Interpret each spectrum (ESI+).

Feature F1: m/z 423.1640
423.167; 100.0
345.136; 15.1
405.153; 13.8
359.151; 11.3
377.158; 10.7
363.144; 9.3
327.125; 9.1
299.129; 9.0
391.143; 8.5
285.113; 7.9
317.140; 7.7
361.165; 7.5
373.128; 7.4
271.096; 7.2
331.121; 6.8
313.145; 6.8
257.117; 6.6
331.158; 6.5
Losses from the precursor: H2O to 405.153, CH2O2 to 377.158. Formula: undetermined. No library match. It comes off at 298 s.

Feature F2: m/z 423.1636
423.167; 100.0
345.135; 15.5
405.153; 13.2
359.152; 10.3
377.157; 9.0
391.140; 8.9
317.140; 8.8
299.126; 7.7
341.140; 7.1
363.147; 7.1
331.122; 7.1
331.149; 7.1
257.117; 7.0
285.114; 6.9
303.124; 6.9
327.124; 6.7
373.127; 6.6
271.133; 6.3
Losses from the precursor: H2O to 405.153, CH2O2 to 377.157. Formula: undetermined. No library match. It comes off at 301 s.

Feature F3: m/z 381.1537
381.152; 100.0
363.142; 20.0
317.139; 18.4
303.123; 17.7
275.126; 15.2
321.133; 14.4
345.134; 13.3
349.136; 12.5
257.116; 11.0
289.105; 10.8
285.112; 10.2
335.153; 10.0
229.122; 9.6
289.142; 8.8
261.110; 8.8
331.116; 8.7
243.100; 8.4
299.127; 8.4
Ion C19H25O8+, likely [M+H]+ of C19H24O8; structure open. (p = 0.87). It comes off at 282 s.
Fragment ions: 381.152 = C19H25O8+ (precursor); 363.142 = C19H23O7+; 331.116 = C18H19O6+; 299.127 = C18H19O4+; 289.142 = C17H21O4+; 275.126 = C16H19O4+; 261.110 = C15H17O4+; 257.116 = C16H17O3+; 243.100 = C15H15O3+; 229.122 = C15H17O2+

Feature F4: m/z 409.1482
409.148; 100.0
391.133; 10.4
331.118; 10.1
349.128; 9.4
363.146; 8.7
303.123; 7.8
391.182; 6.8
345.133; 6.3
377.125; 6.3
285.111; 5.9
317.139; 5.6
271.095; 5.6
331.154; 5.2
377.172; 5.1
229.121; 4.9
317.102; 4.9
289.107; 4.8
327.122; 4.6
Composition C20H25O9+; not identified further. A better scan would help confirm this. It comes off at 295 s.

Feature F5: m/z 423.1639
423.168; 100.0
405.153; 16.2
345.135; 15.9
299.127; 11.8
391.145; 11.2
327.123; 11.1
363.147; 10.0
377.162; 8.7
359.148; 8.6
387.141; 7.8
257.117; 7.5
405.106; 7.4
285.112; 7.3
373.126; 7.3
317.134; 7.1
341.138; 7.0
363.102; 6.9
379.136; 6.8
Losses from the precursor: H2O to 405.153, 2 H2O to 387.141, CH2O2 + H2O to 359.148. Formula: undetermined. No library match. It comes off at 284 s.

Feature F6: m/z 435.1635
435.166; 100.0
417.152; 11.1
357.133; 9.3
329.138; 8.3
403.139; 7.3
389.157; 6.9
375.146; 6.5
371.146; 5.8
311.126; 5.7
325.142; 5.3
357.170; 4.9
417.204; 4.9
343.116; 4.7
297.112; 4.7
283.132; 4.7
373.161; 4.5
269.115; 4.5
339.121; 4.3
Losses from the precursor: H2O to 417.152, CH2O2 to 389.157, CH2O2 + H2O to 371.146. Formula: undetermined. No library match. It comes off at 295 s.

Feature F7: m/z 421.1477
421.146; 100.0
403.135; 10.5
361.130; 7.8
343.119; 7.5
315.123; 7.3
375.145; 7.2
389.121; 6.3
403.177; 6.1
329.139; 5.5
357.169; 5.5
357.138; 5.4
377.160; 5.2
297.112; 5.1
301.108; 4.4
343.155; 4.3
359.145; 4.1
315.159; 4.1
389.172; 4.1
Composition C21H25O9+; not identified further. It comes off at 282 s.

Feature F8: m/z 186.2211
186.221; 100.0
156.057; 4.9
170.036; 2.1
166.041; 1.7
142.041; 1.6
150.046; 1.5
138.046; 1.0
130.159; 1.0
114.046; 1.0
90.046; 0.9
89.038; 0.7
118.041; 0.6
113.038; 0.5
Best ion formula, uncertain: C12H28N+. This spectrum alone may not be enough to confirm it. It comes off at 297 s.

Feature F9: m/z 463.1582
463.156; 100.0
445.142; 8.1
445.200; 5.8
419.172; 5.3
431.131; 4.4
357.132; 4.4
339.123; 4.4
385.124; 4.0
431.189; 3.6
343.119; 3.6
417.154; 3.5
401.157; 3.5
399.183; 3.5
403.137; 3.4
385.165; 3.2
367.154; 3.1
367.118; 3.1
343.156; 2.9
Best ion formula, uncertain: C23H27O10+. A better scan would help confirm this. It comes off at 284 s.

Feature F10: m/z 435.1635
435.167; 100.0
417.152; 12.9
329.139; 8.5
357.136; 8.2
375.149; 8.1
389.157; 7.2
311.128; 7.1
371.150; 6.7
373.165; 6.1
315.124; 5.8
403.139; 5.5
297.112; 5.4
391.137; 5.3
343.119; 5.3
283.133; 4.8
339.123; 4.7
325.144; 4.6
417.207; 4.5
Losses from the precursor: H2O to 417.152, CH2O2 to 389.157. Formula: undetermined. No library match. It comes off at 291 s.

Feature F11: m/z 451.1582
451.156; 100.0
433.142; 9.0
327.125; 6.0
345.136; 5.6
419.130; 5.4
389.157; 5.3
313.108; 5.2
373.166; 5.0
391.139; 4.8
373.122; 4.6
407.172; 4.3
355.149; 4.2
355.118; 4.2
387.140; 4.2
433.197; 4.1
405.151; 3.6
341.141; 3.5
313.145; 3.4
Best ion formula, uncertain: C22H27O10+. A better scan would help confirm this. It comes off at 294 s.

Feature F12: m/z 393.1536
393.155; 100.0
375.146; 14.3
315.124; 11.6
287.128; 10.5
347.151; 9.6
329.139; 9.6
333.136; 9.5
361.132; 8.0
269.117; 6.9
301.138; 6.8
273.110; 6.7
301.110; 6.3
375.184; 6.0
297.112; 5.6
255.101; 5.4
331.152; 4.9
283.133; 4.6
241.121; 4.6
Formula: undetermined. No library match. It comes off at 300 s.

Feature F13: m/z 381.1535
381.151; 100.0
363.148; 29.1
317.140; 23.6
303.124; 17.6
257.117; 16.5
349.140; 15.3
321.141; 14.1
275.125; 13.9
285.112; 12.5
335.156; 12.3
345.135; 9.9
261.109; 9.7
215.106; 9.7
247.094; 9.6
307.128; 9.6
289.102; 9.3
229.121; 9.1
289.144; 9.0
Ion C19H25O8+, likely [M+H]+ of C19H24O8; structure open. It comes off at 286 s.

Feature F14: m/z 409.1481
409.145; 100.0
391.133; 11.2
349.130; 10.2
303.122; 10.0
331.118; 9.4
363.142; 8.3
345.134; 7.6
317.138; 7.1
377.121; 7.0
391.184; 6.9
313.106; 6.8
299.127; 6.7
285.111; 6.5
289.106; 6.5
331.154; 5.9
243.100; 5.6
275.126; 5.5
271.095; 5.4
Ion C20H25O9+, likely [M+H]+ of C20H24O9; structure open. (p = 0.87). It comes off at 290 s.
Fragment ions: 409.145 = C20H25O9+ (precursor); 377.121 = C19H21O8+; 363.142 = C19H23O7+; 313.106 = C18H17O5+; 299.127 = C18H19O4+; 289.106 = C16H17O5+; 285.111 = C17H17O4+; 275.126 = C16H19O4+; 271.095 = C16H15O4+; 243.100 = C15H15O3+

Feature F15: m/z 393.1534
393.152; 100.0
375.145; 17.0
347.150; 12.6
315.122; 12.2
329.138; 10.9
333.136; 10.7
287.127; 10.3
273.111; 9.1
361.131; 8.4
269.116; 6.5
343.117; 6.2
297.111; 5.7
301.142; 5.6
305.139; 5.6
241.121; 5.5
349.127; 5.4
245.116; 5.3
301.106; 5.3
Ion C20H25O8+, likely [M+H]+ of C20H24O8; structure open. (p = 0.85). It comes off at 285 s.
Fragment ions: 393.152 = C20H25O8+ (precursor); 349.127 = C18H21O7+; 329.138 = C19H21O5+; 301.142 = C18H21O4+; 301.106 = C17H17O5+; 297.111 = C18H17O4+; 287.127 = C17H19O4+; 273.111 = C16H17O4+; 269.116 = C17H17O3+; 245.116 = C15H17O3+; 241.121 = C16H17O2+

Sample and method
Source given for the study: environmental samples
Instrument: Q Exactive
This injection: setting: Station M, Pacific, deep water (>500 m); material: deep seawater dissolved organic matter
Data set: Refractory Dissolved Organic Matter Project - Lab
Tags: dissolved organic matter
